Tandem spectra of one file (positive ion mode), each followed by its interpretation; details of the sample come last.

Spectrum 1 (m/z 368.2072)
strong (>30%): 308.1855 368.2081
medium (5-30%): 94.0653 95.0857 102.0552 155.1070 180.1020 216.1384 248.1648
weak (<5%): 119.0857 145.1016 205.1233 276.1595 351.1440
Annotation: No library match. No confident formula. Small ions: 155.1070 C9H15O2+, 102.0552 C4H8NO2+, 95.0857 C7H11+, 94.0653 C6H8N+. Retention 345 s.

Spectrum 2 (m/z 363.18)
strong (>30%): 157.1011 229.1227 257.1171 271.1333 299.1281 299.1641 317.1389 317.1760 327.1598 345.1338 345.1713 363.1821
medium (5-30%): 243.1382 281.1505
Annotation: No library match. No confident formula. Retention 346 s.

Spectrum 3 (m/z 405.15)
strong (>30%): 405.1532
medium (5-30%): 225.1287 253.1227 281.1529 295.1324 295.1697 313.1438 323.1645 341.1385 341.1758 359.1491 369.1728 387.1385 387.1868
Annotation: Reads as metal adduct ion. Retention 346 s.

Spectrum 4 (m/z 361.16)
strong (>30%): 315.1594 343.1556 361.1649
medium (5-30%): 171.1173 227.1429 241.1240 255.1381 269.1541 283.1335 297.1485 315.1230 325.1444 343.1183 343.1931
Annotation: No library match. No confident formula. Small ions: 171.1173 C13H15+. Retention 351 s.

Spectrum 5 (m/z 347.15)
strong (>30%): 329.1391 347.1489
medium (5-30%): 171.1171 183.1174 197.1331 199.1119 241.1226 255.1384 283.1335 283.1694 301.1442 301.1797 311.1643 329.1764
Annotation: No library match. No confident formula. Small ions: 171.1171 C13H15+. Retention 352 s.

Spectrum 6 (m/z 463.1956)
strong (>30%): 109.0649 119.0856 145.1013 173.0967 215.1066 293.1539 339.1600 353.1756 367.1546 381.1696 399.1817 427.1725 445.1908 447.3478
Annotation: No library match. No confident formula. Small ions: 119.0856 C9H11+, 109.0649 C7H9O+. Retention 362 s.

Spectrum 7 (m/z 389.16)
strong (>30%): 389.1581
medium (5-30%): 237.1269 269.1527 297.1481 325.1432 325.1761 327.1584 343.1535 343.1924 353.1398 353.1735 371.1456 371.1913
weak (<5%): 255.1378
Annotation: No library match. No confident formula. Retention 362 s.

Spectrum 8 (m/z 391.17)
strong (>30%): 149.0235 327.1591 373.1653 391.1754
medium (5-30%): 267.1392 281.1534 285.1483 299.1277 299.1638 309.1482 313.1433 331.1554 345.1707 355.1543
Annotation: Likely calcium adduct ion: CaC16H33NO5S+. Retention 363 s.

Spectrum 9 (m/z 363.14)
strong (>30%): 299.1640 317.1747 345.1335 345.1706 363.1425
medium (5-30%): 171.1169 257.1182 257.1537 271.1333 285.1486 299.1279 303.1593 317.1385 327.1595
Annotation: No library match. No confident formula. Small ions: 171.1169 C13H15+. Retention 365 s.

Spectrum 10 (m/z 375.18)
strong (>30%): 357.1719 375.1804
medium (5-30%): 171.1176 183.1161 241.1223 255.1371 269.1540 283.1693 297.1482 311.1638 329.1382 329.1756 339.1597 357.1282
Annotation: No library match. No confident formula. Small ions: 171.1176 C13H15+. Retention 366 s.

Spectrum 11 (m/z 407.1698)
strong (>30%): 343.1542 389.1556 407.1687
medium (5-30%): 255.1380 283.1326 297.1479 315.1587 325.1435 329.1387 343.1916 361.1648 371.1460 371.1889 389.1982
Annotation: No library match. No confident formula. Retention 366 s.

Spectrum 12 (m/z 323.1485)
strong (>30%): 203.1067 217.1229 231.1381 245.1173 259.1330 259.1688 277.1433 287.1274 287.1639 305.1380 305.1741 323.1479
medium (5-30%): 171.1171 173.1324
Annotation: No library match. No confident formula. Small ions: 173.1324 C13H17+, 171.1171 C13H15+. Retention 368 s.

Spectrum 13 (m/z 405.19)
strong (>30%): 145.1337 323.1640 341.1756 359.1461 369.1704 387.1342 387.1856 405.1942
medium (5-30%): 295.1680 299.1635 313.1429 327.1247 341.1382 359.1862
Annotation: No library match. No confident formula. Small ions: 145.1337 C7H17N2O+. Retention 369 s.

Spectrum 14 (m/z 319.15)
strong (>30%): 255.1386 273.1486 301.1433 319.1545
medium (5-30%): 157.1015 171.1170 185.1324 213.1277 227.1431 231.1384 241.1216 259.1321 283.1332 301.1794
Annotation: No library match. No confident formula. Retention 372 s.

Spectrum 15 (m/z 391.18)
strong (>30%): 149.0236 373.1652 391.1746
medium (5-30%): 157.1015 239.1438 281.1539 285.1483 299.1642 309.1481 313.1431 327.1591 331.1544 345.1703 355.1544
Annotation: Likely calcium adduct ion: CaC17H34NO4Cl+. Retention 377 s.

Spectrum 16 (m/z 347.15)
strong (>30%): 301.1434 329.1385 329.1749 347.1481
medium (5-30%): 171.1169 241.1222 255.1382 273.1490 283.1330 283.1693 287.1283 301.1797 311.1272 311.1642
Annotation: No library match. No confident formula. Small ions: 171.1169 C13H15+. Retention 382 s.

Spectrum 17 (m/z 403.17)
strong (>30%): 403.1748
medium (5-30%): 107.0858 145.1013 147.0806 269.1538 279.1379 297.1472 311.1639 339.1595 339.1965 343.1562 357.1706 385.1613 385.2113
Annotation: Likely calcium adduct ion: CaC17H33NO5S+. Retention 384 s.

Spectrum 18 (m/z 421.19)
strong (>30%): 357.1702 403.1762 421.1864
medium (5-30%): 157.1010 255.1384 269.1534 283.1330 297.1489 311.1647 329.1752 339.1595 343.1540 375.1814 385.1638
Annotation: Likely calcium adduct ion: CaC18H36NO5Cl+. Retention 386 s.

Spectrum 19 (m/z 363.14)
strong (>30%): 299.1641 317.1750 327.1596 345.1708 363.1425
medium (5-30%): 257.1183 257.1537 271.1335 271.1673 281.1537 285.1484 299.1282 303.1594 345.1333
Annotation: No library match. No confident formula. Retention 386 s.

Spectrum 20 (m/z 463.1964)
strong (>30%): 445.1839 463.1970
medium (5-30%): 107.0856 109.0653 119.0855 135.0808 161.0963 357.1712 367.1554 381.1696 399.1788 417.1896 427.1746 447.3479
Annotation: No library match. No confident formula. Small ions: 135.0808 C9H11O+, 119.0855 C9H11+, 109.0653 C7H9O+, 107.0856 C8H11+. Retention 388 s.

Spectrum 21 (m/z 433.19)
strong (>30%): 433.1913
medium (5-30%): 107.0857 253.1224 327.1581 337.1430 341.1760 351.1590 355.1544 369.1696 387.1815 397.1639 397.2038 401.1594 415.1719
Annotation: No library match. No confident formula. Small ions: 107.0857 C8H11+. Retention 390 s.

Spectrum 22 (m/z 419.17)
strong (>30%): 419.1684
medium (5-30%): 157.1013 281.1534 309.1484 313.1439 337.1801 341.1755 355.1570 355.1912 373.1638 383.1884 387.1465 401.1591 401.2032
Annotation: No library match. No confident formula. Retention 390 s.

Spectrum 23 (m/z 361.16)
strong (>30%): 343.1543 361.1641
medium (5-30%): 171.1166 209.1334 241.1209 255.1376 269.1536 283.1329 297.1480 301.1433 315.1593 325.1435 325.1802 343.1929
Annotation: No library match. No confident formula. Small ions: 171.1166 C13H15+. Retention 390 s.

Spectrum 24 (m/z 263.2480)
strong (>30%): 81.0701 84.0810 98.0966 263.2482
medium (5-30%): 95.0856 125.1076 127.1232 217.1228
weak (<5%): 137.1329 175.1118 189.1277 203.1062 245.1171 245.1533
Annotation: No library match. No confident formula. Small ions: 127.1232 C7H15N2+, 125.1076 C7H13N2+, 98.0966 C6H12N+, 95.0856 C7H11+, 84.0810 C5H10N+, 81.0701 C6H9+. Commonly read as 84.0810 (lysine or pipecolate immonium), though other structures fit. Retention 394 s.

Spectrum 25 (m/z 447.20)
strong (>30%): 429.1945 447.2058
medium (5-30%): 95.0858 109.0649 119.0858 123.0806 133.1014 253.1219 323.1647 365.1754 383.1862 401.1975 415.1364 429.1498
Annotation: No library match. No confident formula. Small ions: 133.1014 C10H13+, 123.0806 C8H11O+, 119.0858 C9H11+, 109.0649 C7H9O+, 95.0858 C7H11+. Retention 400 s.

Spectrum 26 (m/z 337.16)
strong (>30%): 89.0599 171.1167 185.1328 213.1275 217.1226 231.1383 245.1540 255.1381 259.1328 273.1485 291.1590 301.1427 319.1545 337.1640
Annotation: Likely calcium adduct ion: CaC13H31NO4S+. Retention 400 s.

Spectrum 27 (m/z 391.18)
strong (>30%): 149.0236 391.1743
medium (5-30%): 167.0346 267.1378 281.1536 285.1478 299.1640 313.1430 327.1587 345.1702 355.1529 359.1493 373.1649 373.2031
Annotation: Likely calcium adduct ion: CaC17H34NO4Cl+. Retention 402 s.

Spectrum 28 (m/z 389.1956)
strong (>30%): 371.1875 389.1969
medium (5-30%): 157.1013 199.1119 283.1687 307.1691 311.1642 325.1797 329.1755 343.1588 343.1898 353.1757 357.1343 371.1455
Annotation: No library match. No confident formula. Retention 406 s.

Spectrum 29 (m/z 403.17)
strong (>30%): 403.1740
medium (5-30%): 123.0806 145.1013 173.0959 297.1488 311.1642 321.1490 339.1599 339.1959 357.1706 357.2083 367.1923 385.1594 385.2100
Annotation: Likely calcium adduct ion: CaC17H33NO5S+. Retention 407 s.

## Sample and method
Source given for the study: environmental samples
Mass spectrometer: Q Exactive
Extract: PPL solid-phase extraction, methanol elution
Material: seawater dissolved organic matter
Method: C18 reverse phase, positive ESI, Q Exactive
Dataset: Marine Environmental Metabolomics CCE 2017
